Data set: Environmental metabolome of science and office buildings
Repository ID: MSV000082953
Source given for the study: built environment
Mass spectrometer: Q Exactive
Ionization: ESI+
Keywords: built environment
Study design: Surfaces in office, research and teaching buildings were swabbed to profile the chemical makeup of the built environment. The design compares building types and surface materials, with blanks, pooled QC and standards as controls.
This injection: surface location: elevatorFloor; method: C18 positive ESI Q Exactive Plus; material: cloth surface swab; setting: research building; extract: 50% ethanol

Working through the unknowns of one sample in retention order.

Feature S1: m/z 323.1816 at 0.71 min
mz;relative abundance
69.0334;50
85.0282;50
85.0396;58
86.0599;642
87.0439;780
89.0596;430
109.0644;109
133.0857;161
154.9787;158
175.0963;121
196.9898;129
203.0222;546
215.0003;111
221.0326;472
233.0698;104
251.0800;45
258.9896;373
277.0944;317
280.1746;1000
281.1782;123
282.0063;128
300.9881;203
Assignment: Small ions: 133.0857 C6H13O3+, 109.0644 C7H9O+, 89.0596 C4H9O2+, 87.0439 C4H7O2+, 86.0599 C4H8NO+, 85.0396 C3H5N2O+.

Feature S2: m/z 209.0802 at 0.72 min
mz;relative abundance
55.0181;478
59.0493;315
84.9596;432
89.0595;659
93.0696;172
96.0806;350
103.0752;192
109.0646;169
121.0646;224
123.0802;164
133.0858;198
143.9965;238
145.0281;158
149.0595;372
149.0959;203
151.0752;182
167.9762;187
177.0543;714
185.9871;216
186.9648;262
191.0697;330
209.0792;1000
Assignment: Ion C11H13O4+, likely [M+H]+ of C11H12O4; structure open.
Peak formulas, by exact mass: 209.0792: C11H13O4+ (precursor); 191.0697: C11H11O3+ loss of H2O; 177.0543: C10H9O3+ loss of CH4O; 151.0752: C9H11O2+ loss of C2H2O2; 149.0595: C9H9O2+ loss of C2H4O2; 145.0281: C9H5O2+ loss of C2H8O2; 123.0802: C8H11O+ loss of C3H2O3; 121.0646: C8H9O+ loss of C3H4O3; 109.0646: C7H9O+ loss of C4H4O3; 93.0696: C7H9+ loss of C4H4O4; 89.0595: C4H9O2+ loss of C7H4O2; 59.0493: C3H7O+ loss of C8H6O3; 55.0181: C3H3O+ loss of C8H10O3

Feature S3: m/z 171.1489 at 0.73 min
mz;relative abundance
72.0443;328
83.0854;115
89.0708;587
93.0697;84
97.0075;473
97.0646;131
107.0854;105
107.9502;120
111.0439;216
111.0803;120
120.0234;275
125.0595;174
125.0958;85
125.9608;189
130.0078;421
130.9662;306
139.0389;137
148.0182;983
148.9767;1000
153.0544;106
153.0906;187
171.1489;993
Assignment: Ion formula C9H19N2O+; adduct and structure open. This scan alone may not settle the call. Some main peaks are unassigned, so the spectrum may be mixed.

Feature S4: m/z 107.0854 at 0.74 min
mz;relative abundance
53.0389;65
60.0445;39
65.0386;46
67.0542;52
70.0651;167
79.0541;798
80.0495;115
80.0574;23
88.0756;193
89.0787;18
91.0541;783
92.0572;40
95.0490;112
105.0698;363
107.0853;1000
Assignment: Neutral losses: C2H4 to 79.0541. Small ions: 105.0698 C8H9+, 91.0541 C7H7+, 79.0541 C6H7+, 67.0542 C5H7+, 65.0386 C5H5+, 53.0389 C4H5+.

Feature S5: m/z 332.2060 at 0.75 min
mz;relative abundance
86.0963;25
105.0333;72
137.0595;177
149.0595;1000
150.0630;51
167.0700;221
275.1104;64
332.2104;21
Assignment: Ion C16H30NO6+, likely [M+NH4]+ of C16H26O6; structure open. This scan alone may not settle the call.
Peak formulas, by exact mass: 167.0700: C9H11O3+ loss of C7H19NO3; 149.0595: C9H9O2+ loss of C7H21NO4; 137.0595: C8H9O2+ loss of C8H21NO4; 105.0333: C7H5O+

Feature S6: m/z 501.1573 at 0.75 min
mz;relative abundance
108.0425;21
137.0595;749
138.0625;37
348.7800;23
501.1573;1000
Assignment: Tentatively Kelampayoside A, COc1cc(OC2OC(COC3OCC(O)(CO)C3O)C(O)C(O)C2O)cc(OC)c1OC or a related isomer (C20H30O13, [M+Na]+). This scan alone may not settle the call.
Peak formulas, by exact mass: 501.1573: C20H30NaO13+ (precursor); 137.0595: C8H9O2+
Ranked candidates for C20H30O13 [M+Na]+: Kelampayoside A, COc1cc(OC2OC(COC3OCC(O)(CO)C3O)C(O)C(O)C2O)cc(OC)c1OC (0.13); COc1cc(OC2OC(COC3OCC(O)C(O)C3O)C(O)C(O)C2O)cc(OC)c1OC (0.04); other (0.83)

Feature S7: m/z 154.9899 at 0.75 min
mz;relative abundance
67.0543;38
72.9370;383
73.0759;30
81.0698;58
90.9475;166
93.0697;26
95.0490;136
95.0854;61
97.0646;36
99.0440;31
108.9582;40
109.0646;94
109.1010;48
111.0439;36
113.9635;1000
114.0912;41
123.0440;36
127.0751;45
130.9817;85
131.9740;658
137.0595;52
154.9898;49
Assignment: Reads as inorganic or metal-containing ion.

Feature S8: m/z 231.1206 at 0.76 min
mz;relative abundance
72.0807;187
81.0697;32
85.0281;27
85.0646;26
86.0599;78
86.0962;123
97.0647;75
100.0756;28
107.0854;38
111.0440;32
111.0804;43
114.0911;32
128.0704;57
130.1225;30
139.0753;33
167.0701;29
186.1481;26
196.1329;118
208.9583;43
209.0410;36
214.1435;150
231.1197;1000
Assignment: Small ions: 139.0753 C8H11O2+, 114.0911 C6H12NO+, 111.0440 C6H7O2+, 107.0854 C8H11+, 100.0756 C5H10NO+, 97.0647 C6H9O+, 86.0962 C5H12N+, 86.0599 C4H8NO+, 85.0646 C5H9O+, 85.0281 C4H5O2+, 81.0697 C6H9+, 72.0807 C4H10N+.

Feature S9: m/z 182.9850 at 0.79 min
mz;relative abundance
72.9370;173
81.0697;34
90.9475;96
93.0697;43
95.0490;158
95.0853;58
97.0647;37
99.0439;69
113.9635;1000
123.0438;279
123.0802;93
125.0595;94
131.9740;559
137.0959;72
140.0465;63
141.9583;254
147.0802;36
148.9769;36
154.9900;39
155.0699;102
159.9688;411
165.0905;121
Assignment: Probably not a sample metabolite as such: iron adduct ion, FeC5H7N2O2+.

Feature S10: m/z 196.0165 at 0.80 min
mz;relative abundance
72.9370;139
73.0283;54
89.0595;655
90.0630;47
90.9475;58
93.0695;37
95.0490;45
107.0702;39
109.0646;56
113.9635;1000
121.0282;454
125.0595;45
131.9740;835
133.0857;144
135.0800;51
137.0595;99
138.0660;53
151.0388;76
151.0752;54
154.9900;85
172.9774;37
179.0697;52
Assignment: Probably not a sample metabolite as such: iron adduct ion, FeC6H10N3O+.

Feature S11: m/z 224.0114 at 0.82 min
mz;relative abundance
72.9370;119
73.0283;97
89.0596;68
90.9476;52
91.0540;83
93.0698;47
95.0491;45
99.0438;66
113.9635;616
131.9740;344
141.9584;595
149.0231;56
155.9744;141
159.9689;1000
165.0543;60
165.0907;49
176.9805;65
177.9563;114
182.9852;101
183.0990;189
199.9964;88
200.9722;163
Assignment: Probably not a sample metabolite as such: iron adduct ion, FeC7H10N3O2+.

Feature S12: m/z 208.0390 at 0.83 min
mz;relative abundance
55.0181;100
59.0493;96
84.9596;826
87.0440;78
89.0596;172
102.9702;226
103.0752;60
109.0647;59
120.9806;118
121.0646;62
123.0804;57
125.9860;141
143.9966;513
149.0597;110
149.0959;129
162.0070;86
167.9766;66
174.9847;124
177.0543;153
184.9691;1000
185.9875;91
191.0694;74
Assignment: Small ions: 89.0596 C4H9O2+, 87.0440 C4H7O2+, 59.0493 C3H7O+, 55.0181 C3H3O+.

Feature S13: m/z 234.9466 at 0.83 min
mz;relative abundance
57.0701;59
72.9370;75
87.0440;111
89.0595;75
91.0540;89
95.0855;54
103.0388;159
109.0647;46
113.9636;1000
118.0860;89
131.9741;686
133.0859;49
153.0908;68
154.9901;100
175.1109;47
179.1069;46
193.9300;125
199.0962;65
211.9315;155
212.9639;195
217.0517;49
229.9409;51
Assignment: Probably not a sample metabolite as such: iron adduct ion, FeC4H7N2O4S+.

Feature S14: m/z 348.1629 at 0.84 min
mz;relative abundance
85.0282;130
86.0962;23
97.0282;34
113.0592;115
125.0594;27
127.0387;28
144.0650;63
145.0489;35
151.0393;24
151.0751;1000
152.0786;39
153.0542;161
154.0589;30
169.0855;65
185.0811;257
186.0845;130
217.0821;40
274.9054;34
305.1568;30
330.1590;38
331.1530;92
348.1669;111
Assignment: Tentatively COc1cc(CCO)ccc1OC1OC(CO)C(O)C(O)C1O or a related isomer (C15H22O8, [M+NH4]+).
Peak formulas, by exact mass: 348.1669: C15H26NO8+ (precursor); 185.0811: C9H13O4+ loss of C6H13NO4; 169.0855: C9H13O3+ loss of C6H13NO5; 153.0542: C8H9O3+ loss of C7H17NO5; 151.0751: C9H11O2+ loss of C6H15NO6; 113.0592: C6H9O2+; 85.0282: C4H5O2+

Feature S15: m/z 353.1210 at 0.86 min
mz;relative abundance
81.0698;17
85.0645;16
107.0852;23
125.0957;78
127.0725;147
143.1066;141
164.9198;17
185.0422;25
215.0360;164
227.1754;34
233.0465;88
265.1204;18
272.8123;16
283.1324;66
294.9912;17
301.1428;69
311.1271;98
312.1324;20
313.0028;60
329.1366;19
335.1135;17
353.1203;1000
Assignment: Ion formula probably C15H22NaO8+. This scan alone may not settle the call.

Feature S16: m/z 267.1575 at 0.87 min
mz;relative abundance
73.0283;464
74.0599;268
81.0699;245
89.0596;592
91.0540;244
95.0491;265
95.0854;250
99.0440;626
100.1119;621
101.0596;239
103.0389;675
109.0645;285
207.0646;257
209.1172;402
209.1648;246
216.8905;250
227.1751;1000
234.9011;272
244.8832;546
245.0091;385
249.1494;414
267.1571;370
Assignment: Ion formula probably C15H23O4+. This scan alone may not settle the call.
Peak formulas, by exact mass: 267.1571: C15H23O4+ (precursor); 209.1172: C12H17O3+ loss of C3H6O; 109.0645: C7H9O+ loss of C8H14O3; 103.0389: C4H7O3+ loss of C11H16O; 101.0596: C5H9O2+ loss of C10H14O2; 99.0440: C5H7O2+ loss of C10H16O2; 95.0854: C7H11+ loss of C8H12O4; 95.0491: C6H7O+ loss of C9H16O3; 91.0540: C7H7+ loss of C8H16O4; 81.0699: C6H9+ loss of C9H14O4; 73.0283: C3H5O2+ loss of C12H18O2

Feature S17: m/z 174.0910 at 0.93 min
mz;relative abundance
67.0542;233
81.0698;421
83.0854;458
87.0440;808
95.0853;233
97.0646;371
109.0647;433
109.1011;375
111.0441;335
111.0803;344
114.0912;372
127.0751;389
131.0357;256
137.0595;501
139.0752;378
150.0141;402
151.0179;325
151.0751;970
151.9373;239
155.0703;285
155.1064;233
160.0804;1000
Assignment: Small ions: 109.1011 C8H13+, 95.0853 C7H11+, 81.0698 C6H9+, 67.0542 C5H7+.

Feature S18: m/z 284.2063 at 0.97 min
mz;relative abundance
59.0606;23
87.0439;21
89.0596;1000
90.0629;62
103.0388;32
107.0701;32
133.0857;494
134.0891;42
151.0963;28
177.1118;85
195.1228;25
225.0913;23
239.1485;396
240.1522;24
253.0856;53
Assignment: [M+NH4]+ of C12H26O6; best candidate, uncertain: 3,6,9,12,15-Pentaoxaheptadecan-1-ol, CCOCCOCCOCCOCCOCCO. Likely class: Organooxygen compounds.
Peak formulas, by exact mass: 239.1485: C10H23O6+ loss of C2H7N; 133.0857: C6H13O3+ loss of C6H17NO3; 89.0596: C4H9O2+ loss of C8H21NO4
Ranked candidates for C12H26O6 [M+NH4]+: 3,6,9,12,15-Pentaoxaheptadecan-1-ol, CCOCCOCCOCCOCCOCCO (0.55); other (0.45)

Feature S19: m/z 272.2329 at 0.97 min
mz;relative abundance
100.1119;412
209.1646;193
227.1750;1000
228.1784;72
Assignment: Neutral losses: C2H7N to 227.1750. Tentative formulas, best first: C14H30N3O2+ 0.77. If right, neutral C14H29N3O2, [M+H]+. Under C14H30N3O2+: peaks explained: 227.1750 C12H23N2O2+, 209.1646 C12H21N2O+, 100.1119 C6H14N+.

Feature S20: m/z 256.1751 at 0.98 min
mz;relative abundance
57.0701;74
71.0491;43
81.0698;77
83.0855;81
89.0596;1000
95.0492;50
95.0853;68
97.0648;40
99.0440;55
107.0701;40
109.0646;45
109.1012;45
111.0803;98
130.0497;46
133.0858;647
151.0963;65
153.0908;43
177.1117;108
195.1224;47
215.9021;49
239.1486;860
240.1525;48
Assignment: [M+NH4]+ of C10H22O6; best candidate, uncertain: pentaethylene glycol, OCCOCCOCCOCCOCCO.
Peak formulas, by exact mass: 239.1486: C10H23O6+ loss of NH3; 195.1224: C8H19O5+ loss of C2H7NO; 177.1117: C8H17O4+ loss of C2H9NO2; 153.0908: C9H13O2+ loss of CH13NO4; 151.0963: C6H15O4+ loss of C4H11NO2; 133.0858: C6H13O3+ loss of C4H13NO3; 111.0803: C7H11O+ loss of C3H15NO5; 109.1012: C8H13+ loss of C2H13NO6; 109.0646: C7H9O+ loss of C3H17NO5; 99.0440: C5H7O2+ loss of C5H19NO4; 97.0648: C6H9O+ loss of C4H17NO5; 95.0853: C7H11+ loss of C3H15NO6; 95.0492: C6H7O+ loss of C4H19NO5; 89.0596: C4H9O2+ loss of C6H17NO4; 83.0855: C6H11+ loss of C4H15NO6; 81.0698: C6H9+ loss of C4H17NO6; 71.0491: C4H7O+ loss of C6H19NO5; 57.0701: C4H9+ loss of C6H17NO6
Ranked candidates for C10H22O6 [M+NH4]+: pentaethylene glycol, OCCOCCOCCOCCOCCO (0.63); other (0.37)

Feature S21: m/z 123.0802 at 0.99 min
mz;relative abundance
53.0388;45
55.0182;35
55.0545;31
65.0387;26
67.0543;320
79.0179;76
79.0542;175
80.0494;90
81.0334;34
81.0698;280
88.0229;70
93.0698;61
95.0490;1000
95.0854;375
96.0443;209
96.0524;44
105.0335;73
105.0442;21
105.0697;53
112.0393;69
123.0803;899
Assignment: Ion C8H11O+, likely [M+H]+ of C8H10O; structure open.
Peak formulas, by exact mass: 123.0803: C8H11O+ (precursor); 105.0697: C8H9+ loss of H2O; 95.0854: C7H11+ loss of CO; 95.0490: C6H7O+ loss of C2H4; 93.0698: C7H9+ loss of CH2O; 81.0698: C6H9+ loss of C2H2O; 79.0542: C6H7+ loss of C2H4O; 79.0179: C5H3O+ loss of C3H8; 67.0543: C5H7+ loss of C3H4O; 53.0388: C4H5+ loss of C4H6O
Ranked candidates for C8H10O [M+H]+: 4-Ethylphenol, CCc1ccc(O)cc1 (0.06); 2-Phenylethanol, OCCc1ccccc1 (0.03); 2-Ethylphenol, CCc1ccccc1O (0.03); other (0.88)

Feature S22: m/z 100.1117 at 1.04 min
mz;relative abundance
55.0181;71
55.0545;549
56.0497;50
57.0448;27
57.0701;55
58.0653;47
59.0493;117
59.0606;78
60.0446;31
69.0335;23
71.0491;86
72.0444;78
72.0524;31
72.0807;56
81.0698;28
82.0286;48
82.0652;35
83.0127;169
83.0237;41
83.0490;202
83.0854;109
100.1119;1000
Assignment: Ion C6H14N+, likely [M+H]+ of C6H13N; structure open.
